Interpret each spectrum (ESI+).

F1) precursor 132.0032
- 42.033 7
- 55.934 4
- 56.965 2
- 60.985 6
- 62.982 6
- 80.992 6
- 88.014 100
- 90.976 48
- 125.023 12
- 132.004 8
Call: Reads as inorganic or metal-containing ion. This scan alone may not settle the call. Confidence 0.78. RT 6.7 min.

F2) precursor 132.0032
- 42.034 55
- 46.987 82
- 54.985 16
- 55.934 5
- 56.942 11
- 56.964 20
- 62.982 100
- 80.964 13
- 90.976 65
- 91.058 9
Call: Reads as inorganic or metal-containing ion. Confidence 0.80. RT 6.7 min.

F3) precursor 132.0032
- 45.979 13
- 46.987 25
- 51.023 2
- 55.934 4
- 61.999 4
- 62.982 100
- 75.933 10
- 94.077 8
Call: Reads as inorganic or metal-containing ion. Confidence 0.80. RT 6.7 min.

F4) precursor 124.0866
- 42.033 100 C2H4N+ (C4H6N2 lost)
- 55.016 23
- 55.935 11
- 59.057 7
Call: Likely formula C6H9N3 ([M+H]+, ion C6H10N3+). Confidence 0.75. RT 6.7 min.
Structure candidates for C6H9N3 [M+H]+, most likely first: benzene-1,3,5-triamine, Nc1cc(N)cc(N)c1 (22%) | something else (78%)

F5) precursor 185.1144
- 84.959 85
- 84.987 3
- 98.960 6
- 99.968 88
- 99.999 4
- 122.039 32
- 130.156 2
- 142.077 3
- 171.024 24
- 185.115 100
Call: Reads as inorganic or metal-containing ion. Confidence 0.80. RT 6.8 min.

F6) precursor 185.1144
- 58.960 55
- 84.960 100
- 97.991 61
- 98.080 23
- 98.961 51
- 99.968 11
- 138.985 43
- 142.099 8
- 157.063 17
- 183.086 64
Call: Reads as inorganic or metal-containing ion. This scan alone may not settle the call. Confidence 0.78. RT 6.8 min.

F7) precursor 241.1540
- 42.033 20 C2H4N+ (C10H17NO3 lost)
- 54.032 21
- 73.064 27 C4H9O+ (C8H12N2O2 lost)
- 79.053 19 C6H7+ (C6H14N2O3 lost)
- 81.045 74 C4H5N2+ (C8H16O3 lost)
- 94.064 37
- 105.957 18
- 108.066 20 C3H10NO3+ (C9H11N lost)
- 110.047 56 C5H6N2O+•
- 137.071 100 C7H9N2O+ (C5H12O2 lost)
Call: Likely formula C12H20N2O3 ([M+H]+, ion C12H21N2O3+). Confidence 0.88. RT 6.8 min.
Structure candidates for C12H20N2O3 [M+H]+, most likely first: CCC(C)(O)c1cnc(CC(C)C)c(=O)n1O (23%) | Neohydroxyaspergillic Acid, CC(C)Cc1ncc(C(O)C(C)C)n(O)c1=O (19%) | something else (58%)

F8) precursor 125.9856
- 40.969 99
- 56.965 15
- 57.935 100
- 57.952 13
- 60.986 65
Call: Reads as inorganic or metal-containing ion. Confidence 0.65. RT 6.8 min.

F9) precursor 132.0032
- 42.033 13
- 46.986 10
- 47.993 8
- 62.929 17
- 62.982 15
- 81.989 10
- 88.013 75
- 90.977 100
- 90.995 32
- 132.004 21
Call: Reads as inorganic or metal-containing ion. This scan alone may not settle the call. Confidence 0.78. RT 6.8 min.

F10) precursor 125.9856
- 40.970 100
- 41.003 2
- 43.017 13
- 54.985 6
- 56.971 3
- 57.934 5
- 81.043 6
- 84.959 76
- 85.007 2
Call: Reads as inorganic or metal-containing ion. This scan alone may not settle the call. Confidence 0.78. RT 6.8 min.

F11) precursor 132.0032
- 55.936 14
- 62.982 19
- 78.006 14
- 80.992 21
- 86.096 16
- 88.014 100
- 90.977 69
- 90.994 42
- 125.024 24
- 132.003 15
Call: Reads as inorganic or metal-containing ion. This scan alone may not settle the call. Confidence 0.78. RT 6.8 min.

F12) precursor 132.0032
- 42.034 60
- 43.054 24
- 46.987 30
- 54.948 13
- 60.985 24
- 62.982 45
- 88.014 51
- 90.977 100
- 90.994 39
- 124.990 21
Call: Reads as inorganic or metal-containing ion. This scan alone may not settle the call. Confidence 0.78. RT 6.8 min.

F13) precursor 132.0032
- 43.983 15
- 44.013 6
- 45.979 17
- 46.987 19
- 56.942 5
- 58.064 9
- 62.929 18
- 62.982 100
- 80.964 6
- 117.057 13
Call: Reads as inorganic or metal-containing ion. This scan alone may not settle the call. Confidence 0.78. RT 6.8 min.

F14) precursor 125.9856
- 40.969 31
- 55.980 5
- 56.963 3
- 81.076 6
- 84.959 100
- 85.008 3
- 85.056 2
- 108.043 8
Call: Reads as inorganic or metal-containing ion. Confidence 0.80. RT 6.8 min.

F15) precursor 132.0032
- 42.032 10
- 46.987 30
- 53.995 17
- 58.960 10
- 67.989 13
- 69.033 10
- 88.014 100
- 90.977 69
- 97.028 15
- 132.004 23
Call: Reads as inorganic or metal-containing ion. This scan alone may not settle the call. Confidence 0.78. RT 6.8 min.

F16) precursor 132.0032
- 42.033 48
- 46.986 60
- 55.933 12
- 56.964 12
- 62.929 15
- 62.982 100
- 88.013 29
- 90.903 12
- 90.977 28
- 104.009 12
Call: Reads as inorganic or metal-containing ion. Confidence 0.80. RT 6.8 min.

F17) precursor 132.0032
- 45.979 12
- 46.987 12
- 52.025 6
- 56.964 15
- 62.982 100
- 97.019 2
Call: Reads as inorganic or metal-containing ion. Confidence 0.80. RT 6.8 min.

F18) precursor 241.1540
- 55.054 34 C4H7+ (C8H14N2O3 lost)
- 56.047 33
- 73.064 34 C4H9O+ (C8H12N2O2 lost)
- 96.080 76 C6H10N+ (C6H11NO3 lost)
- 109.039 100 C5H5N2O+ (C7H16O2 lost)
- 137.071 92 C7H9N2O+ (C5H12O2 lost)
- 152.094 76 C8H12N2O+•
- 169.096 46 C8H13N2O2+ (C4H8O lost)
- 206.143 69
- 241.152 47 C12H21N2O3+ precursor
Call: Likely formula C12H20N2O3 ([M+H]+, ion C12H21N2O3+). Confidence 0.84. RT 6.8 min.
Structure candidates for C12H20N2O3 [M+H]+, most likely first: Neohydroxyaspergillic Acid, CC(C)Cc1ncc(C(O)C(C)C)n(O)c1=O (32%) | CCC(C)(O)c1cnc(CC(C)C)c(=O)n1O (5%) | CCCn1cc(N)cc1C(=O)OCC(C)CO (5%) | 4-hydroxybutyl 4-amino-1-propylpyrrole-2-carboxylate, CCCn1cc(N)cc1C(=O)OCCCCO (3%) | something else (55%)

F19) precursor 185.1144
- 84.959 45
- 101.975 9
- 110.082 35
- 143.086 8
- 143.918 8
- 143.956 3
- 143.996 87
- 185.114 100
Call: Reads as inorganic or metal-containing ion. This scan alone may not settle the call. Confidence 0.78. RT 6.8 min.

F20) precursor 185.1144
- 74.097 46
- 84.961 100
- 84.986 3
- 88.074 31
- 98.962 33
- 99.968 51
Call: Reads as inorganic or metal-containing ion. Confidence 0.80. RT 6.8 min.

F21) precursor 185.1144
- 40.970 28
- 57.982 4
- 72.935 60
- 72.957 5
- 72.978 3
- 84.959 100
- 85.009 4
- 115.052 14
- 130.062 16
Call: Reads as inorganic or metal-containing ion. This scan alone may not settle the call. Confidence 0.78. RT 6.8 min.

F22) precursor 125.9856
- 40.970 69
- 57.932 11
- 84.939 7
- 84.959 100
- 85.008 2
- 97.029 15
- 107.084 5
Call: Reads as inorganic or metal-containing ion. This scan alone may not settle the call. Confidence 0.78. RT 6.8 min.

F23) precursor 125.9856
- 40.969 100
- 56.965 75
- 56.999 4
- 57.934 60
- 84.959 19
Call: Reads as inorganic or metal-containing ion. Confidence 0.80. RT 6.8 min.

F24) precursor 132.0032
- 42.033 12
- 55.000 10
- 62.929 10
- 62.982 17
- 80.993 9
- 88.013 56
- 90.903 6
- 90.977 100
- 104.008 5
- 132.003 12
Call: Reads as inorganic or metal-containing ion. This scan alone may not settle the call. Confidence 0.78. RT 6.9 min.

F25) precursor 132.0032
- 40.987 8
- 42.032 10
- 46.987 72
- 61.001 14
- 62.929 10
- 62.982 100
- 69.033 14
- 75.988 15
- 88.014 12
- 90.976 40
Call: Reads as inorganic or metal-containing ion. Confidence 0.80. RT 6.9 min.

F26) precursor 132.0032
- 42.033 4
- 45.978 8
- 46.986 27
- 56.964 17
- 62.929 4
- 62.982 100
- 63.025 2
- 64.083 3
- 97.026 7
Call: Reads as inorganic or metal-containing ion. Confidence 0.80. RT 6.9 min.

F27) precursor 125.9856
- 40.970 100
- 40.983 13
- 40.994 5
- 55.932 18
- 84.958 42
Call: Reads as inorganic or metal-containing ion. Confidence 0.80. RT 6.9 min.

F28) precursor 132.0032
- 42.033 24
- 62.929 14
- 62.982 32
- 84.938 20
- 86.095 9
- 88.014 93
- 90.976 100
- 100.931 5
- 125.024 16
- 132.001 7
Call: Reads as inorganic or metal-containing ion. This scan alone may not settle the call. Confidence 0.78. RT 6.9 min.

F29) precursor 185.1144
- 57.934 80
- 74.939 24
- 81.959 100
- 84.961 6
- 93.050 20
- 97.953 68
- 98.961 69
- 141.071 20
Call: Reads as inorganic or metal-containing ion. This scan alone may not settle the call. Confidence 0.78. RT 6.9 min.

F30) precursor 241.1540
- 41.038 19 C3H5+
- 55.053 20 C4H7+ (C8H14N2O3 lost)
- 68.049 19 C4H6N+ (C8H15NO3 lost)
- 73.064 28 C4H9O+ (C8H12N2O2 lost)
- 81.045 38 C4H5N2+ (C8H16O3 lost)
- 83.061 14 C4H7N2+ (C8H14O3 lost)
- 95.071 15
- 96.996 17
- 110.048 100 C5H6N2O+•
- 137.070 19 C7H9N2O+ (C5H12O2 lost)
Call: Likely formula C12H20N2O3 ([M+H]+, ion C12H21N2O3+). Confidence 0.88. RT 6.9 min.
Structure candidates for C12H20N2O3 [M+H]+, most likely first: CCC(C)(O)c1cnc(CC(C)C)c(=O)n1O (23%) | Neohydroxyaspergillic Acid, CC(C)Cc1ncc(C(O)C(C)C)n(O)c1=O (19%) | something else (58%)

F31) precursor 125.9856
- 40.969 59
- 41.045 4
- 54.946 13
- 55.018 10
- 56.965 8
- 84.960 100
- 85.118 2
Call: Reads as inorganic or metal-containing ion. Confidence 0.80. RT 6.9 min.

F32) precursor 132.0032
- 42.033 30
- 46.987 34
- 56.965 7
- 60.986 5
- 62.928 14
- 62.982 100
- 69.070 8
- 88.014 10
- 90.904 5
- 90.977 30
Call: Reads as inorganic or metal-containing ion. Confidence 0.80. RT 6.9 min.

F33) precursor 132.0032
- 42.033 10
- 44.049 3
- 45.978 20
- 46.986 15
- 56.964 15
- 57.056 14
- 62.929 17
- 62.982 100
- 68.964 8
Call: Reads as inorganic or metal-containing ion. Confidence 0.80. RT 6.9 min.

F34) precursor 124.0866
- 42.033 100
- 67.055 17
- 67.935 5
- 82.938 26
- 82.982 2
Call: Ion formula C6H10N3+; adduct and structure open. This scan alone may not settle the call. RT 6.9 min.

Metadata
Sample origin: Aspergillus section Flavi
MS platform: Agilent Quadrupole Time-of-Flight LC/MS
Run details: time: 7 days; extract: isopropanol:ethyl acetate (1:3) with 1% formic acid; medium: Czapek yeast agar (CYA); material: agar culture plugs
Project: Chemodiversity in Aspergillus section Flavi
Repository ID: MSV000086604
